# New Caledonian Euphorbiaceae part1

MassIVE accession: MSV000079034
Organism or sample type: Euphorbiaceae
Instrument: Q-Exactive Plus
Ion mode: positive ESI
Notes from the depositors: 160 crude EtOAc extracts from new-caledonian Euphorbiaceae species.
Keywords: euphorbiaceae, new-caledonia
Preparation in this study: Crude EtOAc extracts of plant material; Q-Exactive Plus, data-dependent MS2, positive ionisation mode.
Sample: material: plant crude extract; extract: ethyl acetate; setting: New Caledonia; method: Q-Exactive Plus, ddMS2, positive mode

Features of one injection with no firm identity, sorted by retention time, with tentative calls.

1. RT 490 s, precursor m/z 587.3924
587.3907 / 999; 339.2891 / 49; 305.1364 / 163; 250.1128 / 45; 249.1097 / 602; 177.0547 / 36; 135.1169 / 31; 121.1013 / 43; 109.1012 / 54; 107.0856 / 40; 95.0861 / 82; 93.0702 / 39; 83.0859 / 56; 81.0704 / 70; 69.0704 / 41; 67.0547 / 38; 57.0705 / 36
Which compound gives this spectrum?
Fragments with one fitting formula: 109.1012 C8H13+, 107.0856 C8H11+, 95.0861 C7H11+, 93.0702 C7H9+, 83.0859 C6H11+, 81.0704 C6H9+, 69.0704 C5H9+, 67.0547 C5H7+, 57.0705 C4H9+.

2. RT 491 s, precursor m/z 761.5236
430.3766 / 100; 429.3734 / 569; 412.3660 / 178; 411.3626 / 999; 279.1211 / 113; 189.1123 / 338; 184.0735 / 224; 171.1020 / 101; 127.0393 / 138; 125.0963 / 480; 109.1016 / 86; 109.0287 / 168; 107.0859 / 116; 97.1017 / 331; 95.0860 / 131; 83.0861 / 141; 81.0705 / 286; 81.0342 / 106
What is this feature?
Fragments with one fitting formula: 171.1020 C9H15O3+, 127.0393 C6H7O3+, 125.0963 C8H13O+, 109.1016 C8H13+, 109.0287 C6H5O2+, 107.0859 C8H11+, 97.1017 C7H13+, 95.0860 C7H11+, 83.0861 C6H11+, 81.0705 C6H9+, 81.0342 C5H5O+.

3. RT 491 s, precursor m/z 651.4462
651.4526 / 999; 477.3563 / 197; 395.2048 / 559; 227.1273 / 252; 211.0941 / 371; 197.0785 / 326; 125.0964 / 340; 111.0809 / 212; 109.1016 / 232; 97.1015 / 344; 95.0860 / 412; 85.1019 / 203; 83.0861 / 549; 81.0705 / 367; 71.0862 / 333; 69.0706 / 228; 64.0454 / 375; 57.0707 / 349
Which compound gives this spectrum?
Fragments with one fitting formula: 125.0964 C8H13O+, 111.0809 C7H11O+, 109.1016 C8H13+, 97.1015 C7H13+, 95.0860 C7H11+, 85.1019 C6H13+, 83.0861 C6H11+, 81.0705 C6H9+, 71.0862 C5H11+, 69.0706 C5H9+, 57.0707 C4H9+.

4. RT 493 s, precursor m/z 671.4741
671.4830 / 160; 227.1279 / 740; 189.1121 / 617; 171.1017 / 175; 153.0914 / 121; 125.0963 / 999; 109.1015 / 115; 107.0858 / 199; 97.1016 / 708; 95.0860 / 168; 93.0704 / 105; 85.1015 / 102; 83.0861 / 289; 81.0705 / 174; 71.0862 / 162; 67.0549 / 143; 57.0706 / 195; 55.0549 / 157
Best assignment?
Fragments with one fitting formula: 171.1017 C9H15O3+, 125.0963 C8H13O+, 109.1015 C8H13+, 107.0858 C8H11+, 97.1016 C7H13+, 95.0860 C7H11+, 93.0704 C7H9+, 85.1015 C6H13+, 83.0861 C6H11+, 81.0705 C6H9+, 71.0862 C5H11+, 67.0549 C5H7+, 57.0706 C4H9+, 55.0549 C4H7+.

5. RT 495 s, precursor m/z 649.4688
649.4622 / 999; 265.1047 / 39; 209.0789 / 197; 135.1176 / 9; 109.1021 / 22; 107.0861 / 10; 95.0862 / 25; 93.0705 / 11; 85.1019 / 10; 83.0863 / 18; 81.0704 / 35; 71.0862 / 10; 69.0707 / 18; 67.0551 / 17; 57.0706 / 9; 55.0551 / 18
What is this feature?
Fragments with one fitting formula: 109.1021 C8H13+, 107.0861 C8H11+, 95.0862 C7H11+, 93.0705 C7H9+, 85.1019 C6H13+, 83.0863 C6H11+, 81.0704 C6H9+, 69.0707 C5H9+, 67.0551 C5H7+.

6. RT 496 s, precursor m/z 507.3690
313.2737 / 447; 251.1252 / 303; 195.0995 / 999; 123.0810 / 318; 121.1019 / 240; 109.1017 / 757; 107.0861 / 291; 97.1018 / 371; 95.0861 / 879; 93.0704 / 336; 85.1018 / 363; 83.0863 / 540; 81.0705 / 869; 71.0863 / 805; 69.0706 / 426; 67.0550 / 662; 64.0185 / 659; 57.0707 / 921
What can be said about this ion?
Fragments with one fitting formula: 123.0810 C8H11O+, 109.1017 C8H13+, 107.0861 C8H11+, 97.1018 C7H13+, 95.0861 C7H11+, 93.0704 C7H9+, 85.1018 C6H13+, 83.0863 C6H11+, 81.0705 C6H9+, 71.0863 C5H11+, 69.0706 C5H9+, 67.0550 C5H7+, 64.0185 C4H2N+, 57.0707 C4H9+.

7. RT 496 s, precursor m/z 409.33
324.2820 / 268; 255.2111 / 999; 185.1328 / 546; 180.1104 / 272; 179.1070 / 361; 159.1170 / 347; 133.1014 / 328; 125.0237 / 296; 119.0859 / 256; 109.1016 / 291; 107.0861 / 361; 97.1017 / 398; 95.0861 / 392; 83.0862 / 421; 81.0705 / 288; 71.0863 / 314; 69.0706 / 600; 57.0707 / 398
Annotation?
Fragments with one fitting formula: 159.1170 C12H15+, 125.0237 C6H5O3+, 119.0859 C9H11+, 109.1016 C8H13+, 107.0861 C8H11+, 97.1017 C7H13+, 95.0861 C7H11+, 83.0862 C6H11+, 81.0705 C6H9+, 71.0863 C5H11+, 69.0706 C5H9+, 57.0707 C4H9+.

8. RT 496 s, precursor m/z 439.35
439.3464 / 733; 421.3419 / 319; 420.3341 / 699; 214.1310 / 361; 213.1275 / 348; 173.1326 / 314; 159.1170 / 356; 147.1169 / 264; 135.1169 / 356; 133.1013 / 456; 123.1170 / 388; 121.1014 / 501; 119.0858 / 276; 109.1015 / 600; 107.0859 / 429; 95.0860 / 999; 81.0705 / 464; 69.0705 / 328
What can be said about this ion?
Fragments with one fitting formula: 173.1326 C13H17+, 159.1170 C12H15+, 119.0858 C9H11+, 109.1015 C8H13+, 107.0859 C8H11+, 95.0860 C7H11+, 81.0705 C6H9+, 69.0705 C5H9+.
